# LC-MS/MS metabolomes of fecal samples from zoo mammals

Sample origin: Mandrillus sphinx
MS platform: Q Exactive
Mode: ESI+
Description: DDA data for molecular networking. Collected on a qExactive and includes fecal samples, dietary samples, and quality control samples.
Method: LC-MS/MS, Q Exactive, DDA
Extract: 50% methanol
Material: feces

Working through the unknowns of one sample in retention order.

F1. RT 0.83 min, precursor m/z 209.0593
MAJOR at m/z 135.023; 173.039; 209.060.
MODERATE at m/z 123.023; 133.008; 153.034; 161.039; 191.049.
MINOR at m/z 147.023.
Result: Likely calcium adduct ion: CaC8H13N2O2+. This scan alone may not settle the call.

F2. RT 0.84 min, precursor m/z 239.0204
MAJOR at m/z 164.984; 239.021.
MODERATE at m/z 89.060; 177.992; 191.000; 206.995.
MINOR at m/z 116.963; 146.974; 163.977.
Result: Likely iron adduct ion: FeC6H15O6+.

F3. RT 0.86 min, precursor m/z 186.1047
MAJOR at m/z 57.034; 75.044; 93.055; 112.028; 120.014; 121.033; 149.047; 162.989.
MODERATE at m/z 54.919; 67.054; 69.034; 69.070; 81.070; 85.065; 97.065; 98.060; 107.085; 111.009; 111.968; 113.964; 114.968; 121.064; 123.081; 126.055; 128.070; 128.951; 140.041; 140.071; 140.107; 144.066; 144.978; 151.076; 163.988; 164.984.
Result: By mass alone: 107.085 C8H11+, 81.070 C6H9+, 69.070 C5H9+, 67.054 C5H7+.

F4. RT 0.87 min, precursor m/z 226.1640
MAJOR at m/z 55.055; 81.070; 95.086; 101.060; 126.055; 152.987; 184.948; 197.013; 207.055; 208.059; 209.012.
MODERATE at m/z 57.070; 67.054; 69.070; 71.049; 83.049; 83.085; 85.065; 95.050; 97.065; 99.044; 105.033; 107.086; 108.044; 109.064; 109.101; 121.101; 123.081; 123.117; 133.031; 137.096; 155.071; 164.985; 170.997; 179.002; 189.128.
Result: By mass alone: 123.117 C9H15+, 121.101 C9H13+, 109.101 C8H13+, 107.086 C8H11+, 95.086 C7H11+, 83.085 C6H11+, 81.070 C6H9+, 69.070 C5H9+, 67.054 C5H7+, 57.070 C4H9+, 55.055 C4H7+.

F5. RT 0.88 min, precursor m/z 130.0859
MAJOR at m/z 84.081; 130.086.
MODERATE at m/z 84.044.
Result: [M+H]+ of C6H11NO2; best candidate, uncertain: Pipecolic acid, O=C(O)C1CCCCN1.
Ranked candidates for C6H11NO2 [M+H]+: Pipecolic acid, O=C(O)C1CCCCN1, p=0.69; not listed, p=0.31
Annotated peaks: 84.044: C4H6NO+ loss of C2H6O; 84.081: C5H10N+ loss of CH2O2; 130.086: C6H12NO2+ precursor

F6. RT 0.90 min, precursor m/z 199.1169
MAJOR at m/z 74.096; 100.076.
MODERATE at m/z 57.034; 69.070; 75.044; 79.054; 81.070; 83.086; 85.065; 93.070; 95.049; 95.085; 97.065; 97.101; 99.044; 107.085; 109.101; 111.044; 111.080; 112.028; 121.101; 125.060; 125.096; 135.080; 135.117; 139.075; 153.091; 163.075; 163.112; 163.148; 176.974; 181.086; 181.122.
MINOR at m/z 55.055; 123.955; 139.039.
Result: Composition C7H19O6+; not identified further. Another ion of the same compound would help confirm this. Much of the strong signal is not assigned to this ion.

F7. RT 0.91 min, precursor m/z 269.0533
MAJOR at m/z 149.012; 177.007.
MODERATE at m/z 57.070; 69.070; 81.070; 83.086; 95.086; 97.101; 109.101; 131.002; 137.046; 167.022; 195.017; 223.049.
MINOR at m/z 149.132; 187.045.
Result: Reads as metal adduct ion. This scan alone may not settle the call.

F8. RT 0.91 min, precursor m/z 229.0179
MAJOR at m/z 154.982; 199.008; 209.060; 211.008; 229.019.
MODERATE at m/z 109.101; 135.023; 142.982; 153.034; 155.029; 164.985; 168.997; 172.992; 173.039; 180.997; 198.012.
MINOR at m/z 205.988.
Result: Losses from the precursor: H2O to 211.008, CH2O to 199.008.
